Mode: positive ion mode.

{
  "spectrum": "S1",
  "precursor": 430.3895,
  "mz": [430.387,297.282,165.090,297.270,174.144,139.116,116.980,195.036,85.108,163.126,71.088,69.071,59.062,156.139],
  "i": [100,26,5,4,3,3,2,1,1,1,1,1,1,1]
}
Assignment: Best ion formula, uncertain: C25H52NO4+. A better scan would help confirm this. It comes off at 241 s.

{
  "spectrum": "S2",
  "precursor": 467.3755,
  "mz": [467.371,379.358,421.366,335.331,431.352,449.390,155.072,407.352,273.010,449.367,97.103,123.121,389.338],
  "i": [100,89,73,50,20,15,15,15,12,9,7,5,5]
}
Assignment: Neutral losses: H2O to 449.367. Tentative formulas, best first: C28H51O5+, score 0.62. If right, neutral C28H50O5, [M+H]+. Under C28H51O5+: fragment formulas: 431.352 C28H47O3+, 421.366 C27H49O3+, 407.352 C26H47O3+, 379.358 C25H47O2+, 335.331 C23H43O+. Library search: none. It comes off at 229 s.

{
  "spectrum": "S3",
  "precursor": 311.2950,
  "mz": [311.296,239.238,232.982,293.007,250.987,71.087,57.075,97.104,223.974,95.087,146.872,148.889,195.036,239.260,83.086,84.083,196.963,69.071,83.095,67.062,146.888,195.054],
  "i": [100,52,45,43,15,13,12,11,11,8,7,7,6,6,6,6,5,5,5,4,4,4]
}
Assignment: Composition C20H39O2+; not identified further. A better scan would help confirm this. It comes off at 236 s.

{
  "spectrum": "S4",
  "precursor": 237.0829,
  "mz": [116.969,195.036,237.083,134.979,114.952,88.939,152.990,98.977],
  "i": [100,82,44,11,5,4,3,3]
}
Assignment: Probably not a sample metabolite as such: calcium adduct ion, CaC8H21O3S+. It comes off at 203 s.

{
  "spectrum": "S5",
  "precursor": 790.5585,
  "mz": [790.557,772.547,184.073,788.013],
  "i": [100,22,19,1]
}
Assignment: C42H81NO10P+; most likely C42H80NO10P as [M+H]+. No structure assigned. Class: Glycerophospholipids. It comes off at 212 s.
Fragment ions: 184.073 = C5H15NO4P+ | 772.547 = C42H79NO9P+ | 790.557 = C42H81NO10P+ precursor

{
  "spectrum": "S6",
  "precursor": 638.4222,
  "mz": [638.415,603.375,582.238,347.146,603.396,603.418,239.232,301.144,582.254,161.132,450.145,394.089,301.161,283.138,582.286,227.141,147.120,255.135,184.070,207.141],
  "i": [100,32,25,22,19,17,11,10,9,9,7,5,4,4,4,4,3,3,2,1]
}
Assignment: Best ion formula, uncertain: C35H60NO9+. A better scan would help confirm this. It comes off at 214 s.

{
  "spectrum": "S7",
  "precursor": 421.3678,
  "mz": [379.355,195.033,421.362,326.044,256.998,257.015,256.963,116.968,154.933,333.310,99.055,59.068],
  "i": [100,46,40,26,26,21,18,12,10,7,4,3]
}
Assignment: Best ion formula, uncertain: C27H49O3+. A better scan would help confirm this. It comes off at 228 s.

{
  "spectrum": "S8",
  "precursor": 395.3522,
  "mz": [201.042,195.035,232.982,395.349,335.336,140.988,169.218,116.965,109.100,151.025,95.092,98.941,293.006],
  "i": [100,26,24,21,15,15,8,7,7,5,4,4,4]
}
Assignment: Best ion formula, uncertain: C25H47O3+. A better scan would help confirm this. It comes off at 241 s.

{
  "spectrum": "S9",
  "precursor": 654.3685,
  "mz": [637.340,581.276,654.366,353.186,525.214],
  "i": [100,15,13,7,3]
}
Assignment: Neutral losses: NH3 to 637.340. No formula scored well. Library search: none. It comes off at 204 s.

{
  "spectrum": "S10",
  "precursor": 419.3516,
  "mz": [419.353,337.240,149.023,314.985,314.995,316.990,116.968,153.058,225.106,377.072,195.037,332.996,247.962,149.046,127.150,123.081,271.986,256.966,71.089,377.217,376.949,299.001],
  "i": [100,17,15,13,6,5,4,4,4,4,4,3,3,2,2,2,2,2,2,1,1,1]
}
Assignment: Low-mass fragments fit 123.081 C8H11O+. No formula scored well. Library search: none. It comes off at 210 s.

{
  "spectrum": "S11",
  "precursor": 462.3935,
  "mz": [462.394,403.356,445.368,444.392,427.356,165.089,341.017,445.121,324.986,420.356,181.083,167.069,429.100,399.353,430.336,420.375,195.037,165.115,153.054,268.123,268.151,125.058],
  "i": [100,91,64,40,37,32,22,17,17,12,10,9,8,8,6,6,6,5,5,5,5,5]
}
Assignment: Composition C29H52NO3+; not identified further. A better scan would help confirm this. It comes off at 234 s.
Fragment ions: 153.054 = C8H9O3+ | 403.356 = C27H47O2+ | 427.356 = C29H47O2+ | 445.368 = C29H49O3+ | 462.394 = C29H52NO3+ precursor

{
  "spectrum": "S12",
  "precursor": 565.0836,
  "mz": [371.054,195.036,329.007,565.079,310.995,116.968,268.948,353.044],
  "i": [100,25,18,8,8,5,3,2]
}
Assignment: Tentative formulas, best first: C27H22N2O8PS+, score 0.09. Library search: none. It comes off at 232 s.

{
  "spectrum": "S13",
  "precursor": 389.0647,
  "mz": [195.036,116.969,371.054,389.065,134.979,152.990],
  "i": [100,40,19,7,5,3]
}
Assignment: The ion at 195.036 would be the monomer if this is a proton-bound dimer. Neutral losses: H2O to 371.054. No formula scored well. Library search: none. It comes off at 202 s.

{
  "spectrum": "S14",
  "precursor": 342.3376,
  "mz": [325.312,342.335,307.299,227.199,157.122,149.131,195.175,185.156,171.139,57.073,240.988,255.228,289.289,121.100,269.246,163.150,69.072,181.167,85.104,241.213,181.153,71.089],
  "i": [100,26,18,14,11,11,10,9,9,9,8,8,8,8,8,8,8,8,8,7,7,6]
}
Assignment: Best ion formula, uncertain: C21H44NO2+. It comes off at 241 s.
Fragment ions: 121.100 = C9H13+ | 149.131 = C11H17+ | 157.122 = C9H17O2+ | 171.139 = C10H19O2+ | 269.246 = C17H33O2+ | 289.289 = C21H37+ | 307.299 = C21H39O+ | 325.312 = C21H41O2+ | 342.335 = C21H44NO2+ precursor

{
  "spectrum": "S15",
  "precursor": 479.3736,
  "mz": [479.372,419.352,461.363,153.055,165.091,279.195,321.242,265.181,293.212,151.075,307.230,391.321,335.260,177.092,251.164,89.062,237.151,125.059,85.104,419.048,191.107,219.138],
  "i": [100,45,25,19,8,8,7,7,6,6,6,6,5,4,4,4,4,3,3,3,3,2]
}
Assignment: C29H51O5+; most likely C29H50O5 as [M+H]+. No structure assigned. It comes off at 249 s.
Fragment ions: 125.059 = C7H9O2+ | 151.075 = C9H11O2+ | 153.055 = C8H9O3+ | 165.091 = C10H13O2+ | 191.107 = C12H15O2+ | 219.138 = C14H19O2+ | 251.164 = C15H23O3+ | 265.181 = C16H25O3+ | 279.195 = C17H27O3+ | 293.212 = C18H29O3+ | 321.242 = C20H33O3+ | 335.260 = C21H35O3+ | 391.321 = C25H43O3+ | 419.352 = C27H47O3+ | 461.363 = C29H49O4+ | 479.372 = C29H51O5+ precursor

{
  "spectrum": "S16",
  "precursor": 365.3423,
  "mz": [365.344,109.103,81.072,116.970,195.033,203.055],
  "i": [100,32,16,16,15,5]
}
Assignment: Best ion formula, uncertain: C24H45O2+. Another ion of the same compound would help confirm this. It comes off at 218 s.

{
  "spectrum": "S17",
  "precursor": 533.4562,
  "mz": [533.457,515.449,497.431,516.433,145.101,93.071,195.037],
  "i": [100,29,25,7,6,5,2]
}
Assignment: Neutral losses: NH3 to 516.433. Low-mass fragments fit 145.101 C11H13+, 93.071 C7H9+. No formula scored well. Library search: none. It comes off at 205 s.

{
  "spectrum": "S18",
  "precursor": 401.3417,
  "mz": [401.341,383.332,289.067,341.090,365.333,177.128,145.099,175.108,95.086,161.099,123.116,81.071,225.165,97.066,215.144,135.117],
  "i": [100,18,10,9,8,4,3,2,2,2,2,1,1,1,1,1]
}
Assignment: C27H45O2+; most likely C27H44O2 as [M+H]+. No structure assigned. It comes off at 226 s.

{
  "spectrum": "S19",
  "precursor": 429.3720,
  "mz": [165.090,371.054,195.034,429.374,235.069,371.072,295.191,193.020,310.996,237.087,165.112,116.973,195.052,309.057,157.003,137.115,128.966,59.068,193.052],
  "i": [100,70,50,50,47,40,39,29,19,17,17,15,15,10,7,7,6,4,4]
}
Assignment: Composition C29H49O2+; not identified further. A better scan would help confirm this. Some main peaks are unassigned, so the spectrum may be mixed. It comes off at 216 s.

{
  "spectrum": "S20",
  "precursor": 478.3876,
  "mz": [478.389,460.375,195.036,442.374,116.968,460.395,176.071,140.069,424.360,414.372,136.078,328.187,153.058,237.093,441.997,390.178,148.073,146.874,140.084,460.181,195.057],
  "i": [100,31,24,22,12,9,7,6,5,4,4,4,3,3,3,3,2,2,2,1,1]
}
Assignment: Composition C29H52NO4+; not identified further. A better scan would help confirm this. It comes off at 202 s.

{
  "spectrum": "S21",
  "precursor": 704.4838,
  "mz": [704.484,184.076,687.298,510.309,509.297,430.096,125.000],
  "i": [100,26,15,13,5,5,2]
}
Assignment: Probably PS 31:0, C37H72NO10P, as [M+H-H2O]+. It comes off at 205 s.

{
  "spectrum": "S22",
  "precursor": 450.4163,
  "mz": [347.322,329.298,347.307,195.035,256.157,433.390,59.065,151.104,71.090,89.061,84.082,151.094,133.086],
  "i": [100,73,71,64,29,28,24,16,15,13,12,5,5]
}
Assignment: Neutral losses: NH3 to 433.390. Low-mass fragments fit 89.061 C4H9O2+. No formula scored well. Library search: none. It comes off at 227 s.

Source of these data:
Source: Homo sapiens
Method: QTOF positive mode
Material: plasma
Title: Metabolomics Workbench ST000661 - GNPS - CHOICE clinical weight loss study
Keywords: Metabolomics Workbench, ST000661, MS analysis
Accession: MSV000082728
